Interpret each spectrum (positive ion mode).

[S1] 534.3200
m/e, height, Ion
80.039, 10, 
124.997, 14, 
184.073, 100, C5H15NO4P+
310.129, 7, 
321.012, 8, 
338.276, 8, 
349.245, 7, 
351.175, 8, 
360.177, 7, C13H31NO8P+
368.876, 8, 
426.125, 8, 
470.864, 9, 
477.190, 8, 
499.120, 9, 
516.311, 57, C26H47NO7P+
517.125, 8, 
517.313, 20, 
518.307, 16, 
Annotation: A weak lead: PC 18:2, C26H48NO8P, [M+H]+. Retention 348 s.

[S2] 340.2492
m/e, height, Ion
81.070, 32, C6H9+
85.029, 100, C4H5O2+
95.086, 13, C7H11+
114.998, 11, 
137.136, 18, 
144.102, 9, C7H14NO2+
211.109, 11, 
211.152, 8, 
237.078, 10, 
245.145, 12, 
274.265, 10, 
277.154, 11, 
299.055, 10, 
303.769, 9, 
308.000, 13, 
310.892, 10, 
338.235, 10, 
340.250, 87, C19H34NO4+ precursor
Annotation: Best ion formula, uncertain: C19H34NO4+. Likely class: Fatty Acyls. Retention 349 s.

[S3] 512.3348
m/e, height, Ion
86.095, 2, 
104.107, 23, C5H14NO+
124.998, 2, 
166.063, 2, C5H13NO3P+
184.073, 48, C5H15NO4P+
185.074, 2, 
494.324, 4, C24H49NO7P+
512.335, 100, C24H51NO8P+ precursor
Annotation: A weak lead: LPC 16:0;O, C24H50NO8P, [M+H]+. Retention 351 s.

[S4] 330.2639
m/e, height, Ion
85.029, 54, C4H5O2+
86.029, 3, 
133.099, 3, 
147.119, 3, 
209.156, 3, 
211.096, 2, 
237.104, 3, 
256.011, 3, 
270.912, 3, 
271.192, 26, 
276.142, 3, 
309.148, 2, 
328.243, 3, 
330.263, 100, C18H36NO4+ precursor
Annotation: Ion formula C18H36NO4+; adduct and structure open. A better scan would help confirm this. Retention 351 s.

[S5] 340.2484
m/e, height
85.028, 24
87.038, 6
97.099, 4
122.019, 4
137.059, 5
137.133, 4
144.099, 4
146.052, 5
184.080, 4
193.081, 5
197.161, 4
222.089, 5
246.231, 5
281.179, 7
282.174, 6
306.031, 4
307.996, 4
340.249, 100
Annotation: Ion formula C19H34NO4+; adduct and structure open. Retention 351 s.

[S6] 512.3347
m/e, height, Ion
104.107, 23, C5H14NO+
125.000, 6, C2H6O4P+
184.073, 51, C5H15NO4P+
185.077, 3, 
494.324, 7, C24H49NO7P+
512.335, 100, C24H51NO8P+ precursor
Annotation: A weak lead: LPC 16:0;O, C24H50NO8P, [M+H]+. Retention 352 s.

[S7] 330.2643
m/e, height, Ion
85.028, 54, C4H5O2+
86.034, 4, 
99.118, 5, C7H15+
104.108, 3, C5H14NO+
113.061, 4, 
119.015, 3, 
127.036, 3, 
201.133, 2, 
201.186, 3, 
271.192, 10, 
287.041, 3, 
328.252, 4, 
330.266, 100, C18H36NO4+ precursor
Annotation: Ion formula C18H36NO4+; adduct and structure open. A better scan would help confirm this. Retention 352 s.

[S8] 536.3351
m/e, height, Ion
104.107, 57, C5H14NO+
105.108, 5, 
124.999, 13, 
146.980, 5, 
184.073, 100, C5H15NO4P+
185.074, 11, 
475.244, 18, 
476.256, 6, 
500.317, 5, 
516.318, 12, 
518.323, 68, C26H49NO7P+
519.321, 23, 
520.338, 7, 
534.322, 34, 
536.328, 5, 
Annotation: Likely formula C26H50NO8P ([M+H]+, ion C26H51NO8P+). Likely class: Glycerophospholipids. Retention 353 s.

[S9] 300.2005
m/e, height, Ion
83.086, 18, C6H11+
91.054, 27, C7H7+
93.069, 17, C7H9+
108.085, 20, 
109.104, 34, 
121.060, 17, 
121.101, 26, C9H13+
135.080, 30, C9H11O+
135.118, 20, C10H15+
153.096, 27, 
163.149, 61, 
164.150, 22, 
205.158, 49, C14H21O+
223.169, 49, C14H23O2+
260.103, 26, 
283.172, 100, C16H27O2S+
284.180, 27, 
300.198, 29, C16H30NO2S+ precursor
Annotation: Best ion formula, uncertain: C16H30NO2S+. A better scan would help confirm this. Retention 353 s.

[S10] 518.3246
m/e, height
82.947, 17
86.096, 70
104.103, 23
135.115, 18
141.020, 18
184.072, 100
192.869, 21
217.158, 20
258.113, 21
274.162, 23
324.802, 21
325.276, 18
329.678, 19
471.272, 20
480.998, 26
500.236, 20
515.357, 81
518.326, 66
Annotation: Likely formula C26H48NO7P ([M+H]+, ion C26H49NO7P+). Retention 354 s.

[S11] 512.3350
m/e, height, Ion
86.097, 3, C5H12N+
104.107, 22, C5H14NO+
125.000, 4, C2H6O4P+
184.074, 41, C5H15NO4P+
185.081, 2, C9H13O4+
258.113, 2, 
311.260, 2, 
494.326, 7, C24H49NO7P+
495.326, 2, 
512.336, 100, C24H51NO8P+ precursor
Annotation: A weak lead: LPC 16:0;O, C24H50NO8P, [M+H]+. Retention 354 s.

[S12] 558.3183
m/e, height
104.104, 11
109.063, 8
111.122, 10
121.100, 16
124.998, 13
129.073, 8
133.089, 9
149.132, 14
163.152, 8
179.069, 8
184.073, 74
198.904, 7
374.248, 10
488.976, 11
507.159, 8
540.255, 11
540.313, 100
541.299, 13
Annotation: Ion formula C28H49NO8P+; adduct and structure open. A better scan would help confirm this. Retention 354 s.

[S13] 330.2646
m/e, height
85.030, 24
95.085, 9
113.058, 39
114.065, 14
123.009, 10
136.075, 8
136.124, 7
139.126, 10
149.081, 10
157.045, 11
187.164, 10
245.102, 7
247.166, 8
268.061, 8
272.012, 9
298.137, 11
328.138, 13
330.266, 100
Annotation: Small ions: 149.081 C6H13O4+. Retention 355 s.

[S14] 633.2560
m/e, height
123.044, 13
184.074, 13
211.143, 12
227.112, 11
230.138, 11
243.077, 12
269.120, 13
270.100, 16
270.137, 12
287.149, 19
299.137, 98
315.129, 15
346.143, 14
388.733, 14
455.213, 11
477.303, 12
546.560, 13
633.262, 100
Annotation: Small ions: 123.044 C7H7O2+. Retention 357 s.

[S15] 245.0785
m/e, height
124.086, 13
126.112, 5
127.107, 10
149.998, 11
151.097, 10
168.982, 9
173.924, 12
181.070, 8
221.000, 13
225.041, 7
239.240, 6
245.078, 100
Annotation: Best ion formula, uncertain: C12H14NaO4+. A better scan would help confirm this. Retention 359 s.

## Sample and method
Organism: Homo sapiens
MS platform: maXis 4G
Preparation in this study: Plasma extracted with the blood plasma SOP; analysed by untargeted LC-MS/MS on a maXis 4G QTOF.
Material: blood plasma
Clinical group: healthy
Data set: Nobel twin study blood plasma
